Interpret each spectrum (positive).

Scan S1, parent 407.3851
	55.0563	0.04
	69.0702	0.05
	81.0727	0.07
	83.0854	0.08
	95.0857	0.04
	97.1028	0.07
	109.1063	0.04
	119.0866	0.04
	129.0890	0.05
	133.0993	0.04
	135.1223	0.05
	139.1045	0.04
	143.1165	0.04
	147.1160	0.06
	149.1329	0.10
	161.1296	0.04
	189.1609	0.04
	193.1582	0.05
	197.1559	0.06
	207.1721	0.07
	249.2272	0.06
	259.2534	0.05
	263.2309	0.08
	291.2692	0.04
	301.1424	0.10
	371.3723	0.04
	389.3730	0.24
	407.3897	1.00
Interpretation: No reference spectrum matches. No formula scored well. Losses from the precursor: H2O to 389.3730. Small ions: 149.1329 C11H17+, 147.1160 C11H15+, 95.0857 C7H11+, 83.0854 C6H11+, 69.0702 C5H9+. Retention 3.0 min.

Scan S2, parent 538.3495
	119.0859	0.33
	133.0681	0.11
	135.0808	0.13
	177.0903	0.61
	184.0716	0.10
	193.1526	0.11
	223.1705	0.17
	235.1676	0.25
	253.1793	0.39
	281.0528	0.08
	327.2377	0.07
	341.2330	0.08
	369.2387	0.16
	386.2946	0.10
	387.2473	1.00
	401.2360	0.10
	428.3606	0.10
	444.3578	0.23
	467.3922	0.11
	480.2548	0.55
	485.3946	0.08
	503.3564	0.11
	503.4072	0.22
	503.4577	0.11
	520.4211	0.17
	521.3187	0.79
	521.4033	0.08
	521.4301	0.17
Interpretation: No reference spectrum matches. No formula scored well. Small ions: 135.0808 C9H11O+, 119.0859 C9H11+. Retention 3.7 min.

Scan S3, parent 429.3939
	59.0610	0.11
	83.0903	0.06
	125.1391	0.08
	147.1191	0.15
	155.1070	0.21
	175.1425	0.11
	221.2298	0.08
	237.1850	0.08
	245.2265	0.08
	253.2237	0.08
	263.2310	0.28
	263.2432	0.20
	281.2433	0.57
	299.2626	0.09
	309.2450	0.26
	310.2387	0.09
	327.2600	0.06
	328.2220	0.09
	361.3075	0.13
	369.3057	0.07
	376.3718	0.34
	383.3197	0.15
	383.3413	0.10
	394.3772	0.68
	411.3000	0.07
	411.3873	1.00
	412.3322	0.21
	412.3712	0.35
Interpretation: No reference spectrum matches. No formula scored well. Small ions: 155.1070 C9H15O2+, 59.0610 C2H7N2+. Retention 3.2 min.

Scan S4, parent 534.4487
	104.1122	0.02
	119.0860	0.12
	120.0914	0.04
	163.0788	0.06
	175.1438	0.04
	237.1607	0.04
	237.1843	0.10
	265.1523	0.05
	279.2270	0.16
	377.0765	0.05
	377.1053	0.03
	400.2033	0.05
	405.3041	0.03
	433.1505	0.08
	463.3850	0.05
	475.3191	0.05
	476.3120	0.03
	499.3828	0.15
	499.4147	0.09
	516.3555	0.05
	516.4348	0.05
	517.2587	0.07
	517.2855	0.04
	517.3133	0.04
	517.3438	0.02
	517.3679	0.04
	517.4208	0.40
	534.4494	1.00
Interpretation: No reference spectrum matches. Tentative formulas, best first: C28H60N3O6+ (score 0.09, explains 46%). Losses from the precursor: NH3 to 517.4208. Small ions: 119.0860 C9H11+. Retention 2.9 min.

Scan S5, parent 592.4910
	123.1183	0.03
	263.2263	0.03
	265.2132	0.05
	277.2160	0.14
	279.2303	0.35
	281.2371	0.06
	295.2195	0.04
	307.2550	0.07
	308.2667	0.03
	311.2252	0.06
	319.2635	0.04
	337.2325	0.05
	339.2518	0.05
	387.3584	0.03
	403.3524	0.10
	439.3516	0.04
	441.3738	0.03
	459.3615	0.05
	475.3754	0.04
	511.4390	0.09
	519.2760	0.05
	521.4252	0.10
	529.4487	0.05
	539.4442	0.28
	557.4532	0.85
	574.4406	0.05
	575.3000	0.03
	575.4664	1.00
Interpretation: Likely formula C36H62O5 ([M+NH4]+, ion C36H66NO5+). (p = 0.89). Retention 3.2 min.
Peaks: 277.2160 = C18H29O2+; 279.2303 = C18H31O2+; 339.2518 = C20H35O4+; 539.4442 = C36H59O3+ (2 H2O + NH3 lost); 557.4532 = C36H61O4+ (H2O + NH3 lost); 575.4664 = C36H63O5+ (NH3 lost)

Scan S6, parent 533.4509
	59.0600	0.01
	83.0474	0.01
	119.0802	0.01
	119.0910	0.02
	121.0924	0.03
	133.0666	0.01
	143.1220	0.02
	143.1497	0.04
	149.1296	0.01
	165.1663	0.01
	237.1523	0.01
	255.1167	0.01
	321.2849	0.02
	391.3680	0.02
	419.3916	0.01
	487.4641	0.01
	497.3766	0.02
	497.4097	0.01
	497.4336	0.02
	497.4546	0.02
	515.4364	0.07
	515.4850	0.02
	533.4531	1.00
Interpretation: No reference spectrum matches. No formula scored well. Small ions: 119.0802 C4H11N2O2+, 59.0600 C2H7N2+. Retention 3.4 min.

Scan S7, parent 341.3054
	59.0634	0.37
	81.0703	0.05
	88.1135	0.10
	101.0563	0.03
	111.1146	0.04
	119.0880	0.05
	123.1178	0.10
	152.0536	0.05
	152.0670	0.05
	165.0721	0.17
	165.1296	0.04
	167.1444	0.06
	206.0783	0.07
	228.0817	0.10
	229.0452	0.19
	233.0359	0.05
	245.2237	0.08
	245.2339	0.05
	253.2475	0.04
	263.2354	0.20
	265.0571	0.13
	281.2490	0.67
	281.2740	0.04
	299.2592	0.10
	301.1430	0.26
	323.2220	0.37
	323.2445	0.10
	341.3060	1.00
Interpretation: Ion formula probably C21H41O3+. Retention 3.1 min.

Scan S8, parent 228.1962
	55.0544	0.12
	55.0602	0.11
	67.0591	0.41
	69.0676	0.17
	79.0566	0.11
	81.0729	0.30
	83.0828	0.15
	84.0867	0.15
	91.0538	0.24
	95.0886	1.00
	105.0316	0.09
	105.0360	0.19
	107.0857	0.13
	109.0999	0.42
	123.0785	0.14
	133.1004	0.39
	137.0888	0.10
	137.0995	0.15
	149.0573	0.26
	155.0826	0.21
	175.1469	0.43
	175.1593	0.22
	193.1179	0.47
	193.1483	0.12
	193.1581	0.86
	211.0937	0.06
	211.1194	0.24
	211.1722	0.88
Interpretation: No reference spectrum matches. No formula scored well. Losses from the precursor: H2O + NH3 to 193.1581. Small ions: 55.0544 C4H7+. Retention 3.1 min.

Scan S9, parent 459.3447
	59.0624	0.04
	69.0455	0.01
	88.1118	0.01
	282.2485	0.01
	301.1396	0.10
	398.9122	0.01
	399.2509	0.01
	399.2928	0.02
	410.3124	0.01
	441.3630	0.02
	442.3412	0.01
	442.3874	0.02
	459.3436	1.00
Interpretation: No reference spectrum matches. No formula scored well. Small ions: 88.1118 C5H14N+, 69.0455 C3H5N2+. Retention 3.6 min.

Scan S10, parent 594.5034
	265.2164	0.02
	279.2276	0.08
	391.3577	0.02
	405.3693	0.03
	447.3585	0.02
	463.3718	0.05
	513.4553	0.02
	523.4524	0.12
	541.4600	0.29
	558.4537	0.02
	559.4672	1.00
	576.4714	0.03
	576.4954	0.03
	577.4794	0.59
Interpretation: Likely formula C36H64O5 ([M+NH4]+, ion C36H68NO5+). (p = 0.86). Retention 3.0 min.
Peaks: 523.4524 = C36H59O2+ (H9NO3 lost); 541.4600 = C36H61O3+ (2 H2O + NH3 lost); 559.4672 = C36H63O4+ (H2O + NH3 lost); 577.4794 = C36H65O5+ (NH3 lost)

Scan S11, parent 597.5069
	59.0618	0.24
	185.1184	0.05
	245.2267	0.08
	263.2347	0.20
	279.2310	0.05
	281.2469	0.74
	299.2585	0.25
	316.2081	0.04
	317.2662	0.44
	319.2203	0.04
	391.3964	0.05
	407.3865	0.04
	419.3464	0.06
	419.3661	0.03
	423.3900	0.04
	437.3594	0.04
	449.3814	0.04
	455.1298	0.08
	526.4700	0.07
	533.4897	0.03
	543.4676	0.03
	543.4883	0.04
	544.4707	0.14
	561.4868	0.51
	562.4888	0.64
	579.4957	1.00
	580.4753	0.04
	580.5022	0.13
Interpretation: Ion formula probably C36H69O6+. (p = 0.64). Retention 3.0 min.
Peaks: 245.2267 = C18H29+; 263.2347 = C18H31O+; 279.2310 = C18H31O2+; 281.2469 = C18H33O2+; 299.2585 = C18H35O3+; 317.2662 = C18H37O4+; 437.3594 = C27H49O4+ (C9H20O2 lost); 561.4868 = C36H65O4+ (2 H2O lost); 579.4957 = C36H67O5+ (H2O lost)

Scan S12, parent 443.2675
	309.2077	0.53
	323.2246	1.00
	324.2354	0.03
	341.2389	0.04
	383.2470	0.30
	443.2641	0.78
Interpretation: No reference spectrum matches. Tentative formulas, best first: C21H39N4O4S+ (score 0.14, explains 96%). Losses from the precursor: C2H4O2 to 383.2470. Retention 3.3 min.

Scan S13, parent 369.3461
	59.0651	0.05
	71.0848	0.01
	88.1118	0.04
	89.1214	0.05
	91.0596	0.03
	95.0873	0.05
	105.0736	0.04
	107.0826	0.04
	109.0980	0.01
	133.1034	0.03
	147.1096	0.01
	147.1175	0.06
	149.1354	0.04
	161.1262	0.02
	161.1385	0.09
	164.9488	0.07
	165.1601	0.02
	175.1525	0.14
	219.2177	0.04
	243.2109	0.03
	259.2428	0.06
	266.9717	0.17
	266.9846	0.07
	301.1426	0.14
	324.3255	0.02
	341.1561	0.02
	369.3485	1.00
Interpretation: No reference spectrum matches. No formula scored well. Losses from the precursor: CH3NO to 324.3255. Small ions: 161.1385 C6H17N4O+, 147.1175 C11H15+, 88.1118 C5H14N+, 71.0848 C5H11+. Retention 3.0 min.

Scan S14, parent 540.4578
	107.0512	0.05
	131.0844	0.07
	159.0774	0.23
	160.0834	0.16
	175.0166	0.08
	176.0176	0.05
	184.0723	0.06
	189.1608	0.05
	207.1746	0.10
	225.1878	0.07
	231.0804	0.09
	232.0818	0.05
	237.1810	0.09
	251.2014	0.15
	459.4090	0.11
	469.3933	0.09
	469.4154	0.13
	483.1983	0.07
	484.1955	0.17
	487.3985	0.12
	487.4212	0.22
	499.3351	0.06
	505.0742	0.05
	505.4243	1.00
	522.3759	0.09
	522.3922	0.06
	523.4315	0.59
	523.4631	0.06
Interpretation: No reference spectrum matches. Tentative formulas, best first: C32H62NO5+ (score 0.32, explains 61%). Losses from the precursor: NH3 to 523.4315. Retention 3.0 min.

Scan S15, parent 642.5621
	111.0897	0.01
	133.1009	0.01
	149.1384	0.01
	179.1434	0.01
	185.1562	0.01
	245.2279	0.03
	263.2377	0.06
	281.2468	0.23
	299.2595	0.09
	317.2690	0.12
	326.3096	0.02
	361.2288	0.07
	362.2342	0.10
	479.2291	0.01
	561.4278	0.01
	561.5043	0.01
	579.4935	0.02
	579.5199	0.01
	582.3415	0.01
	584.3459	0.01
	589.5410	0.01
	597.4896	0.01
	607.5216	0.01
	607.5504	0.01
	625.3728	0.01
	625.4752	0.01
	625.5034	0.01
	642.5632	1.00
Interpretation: Ion formula probably C38H76NO6+. (p = 0.62). Retention 3.0 min.
Peaks: 179.1434 = C12H19O+; 263.2377 = C18H31O+; 281.2468 = C18H33O2+; 317.2690 = C18H37O4+; 579.4935 = C36H67O5+ (C2H9NO lost); 589.5410 = C35H73O6+ (C3H3N lost); 642.5632 = precursor

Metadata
Organism or sample type: Homo sapiens
Material: serum
Time: 12 months
Clinical group: fatty liver disease (NAFLD)
Treatment: subcutaneous leptin
Method: positive mode QTOF
Study: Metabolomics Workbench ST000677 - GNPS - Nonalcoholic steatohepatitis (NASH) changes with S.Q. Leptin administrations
Tags: Metabolomics Workbench, ST000677, MS analysis
